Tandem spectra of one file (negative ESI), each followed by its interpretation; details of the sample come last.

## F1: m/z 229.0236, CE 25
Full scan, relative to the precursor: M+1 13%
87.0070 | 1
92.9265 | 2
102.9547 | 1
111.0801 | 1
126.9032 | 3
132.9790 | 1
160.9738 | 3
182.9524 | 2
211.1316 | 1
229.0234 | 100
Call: Likely inorganic or metal-containing ion. Retention 775 s.

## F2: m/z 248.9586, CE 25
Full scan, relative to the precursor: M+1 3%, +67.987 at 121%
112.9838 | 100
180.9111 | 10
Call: Likely inorganic or metal-containing ion. A better scan would help confirm this. Retention 776 s.

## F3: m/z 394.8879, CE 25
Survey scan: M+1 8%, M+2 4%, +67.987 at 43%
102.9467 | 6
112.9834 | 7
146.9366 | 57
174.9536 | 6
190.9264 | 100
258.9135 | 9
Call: Likely inorganic or metal-containing ion. Retention 776 s.

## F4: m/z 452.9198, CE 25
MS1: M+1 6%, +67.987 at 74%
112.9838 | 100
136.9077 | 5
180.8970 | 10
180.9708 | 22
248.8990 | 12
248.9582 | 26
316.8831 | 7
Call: Likely inorganic or metal-containing ion. Retention 775 s.

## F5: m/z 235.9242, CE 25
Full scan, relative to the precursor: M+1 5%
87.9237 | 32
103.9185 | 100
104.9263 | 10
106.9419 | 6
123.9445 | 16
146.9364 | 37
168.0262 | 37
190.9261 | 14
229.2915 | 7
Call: Likely inorganic or metal-containing ion. Retention 775 s.

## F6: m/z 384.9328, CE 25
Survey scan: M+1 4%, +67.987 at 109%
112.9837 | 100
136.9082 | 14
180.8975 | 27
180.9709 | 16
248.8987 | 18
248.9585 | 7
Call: Likely inorganic or metal-containing ion. Retention 775 s.

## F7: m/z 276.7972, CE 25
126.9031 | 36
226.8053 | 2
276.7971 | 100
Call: Likely inorganic or metal-containing ion. A better scan would help confirm this. Retention 776 s.

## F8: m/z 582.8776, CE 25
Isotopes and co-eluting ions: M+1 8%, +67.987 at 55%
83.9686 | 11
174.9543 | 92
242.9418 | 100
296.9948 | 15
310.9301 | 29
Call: Likely inorganic or metal-containing ion. A better scan would help confirm this. Retention 776 s.

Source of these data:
Organism: Mus musculus
Instrument: Thermo Q Exactive Plus Orbitrap
Treatment: high-fat diet
Method: negative mode, reversed phase C18
Time: 16 weeks
Material: liver
Genotype: wild type
Sample: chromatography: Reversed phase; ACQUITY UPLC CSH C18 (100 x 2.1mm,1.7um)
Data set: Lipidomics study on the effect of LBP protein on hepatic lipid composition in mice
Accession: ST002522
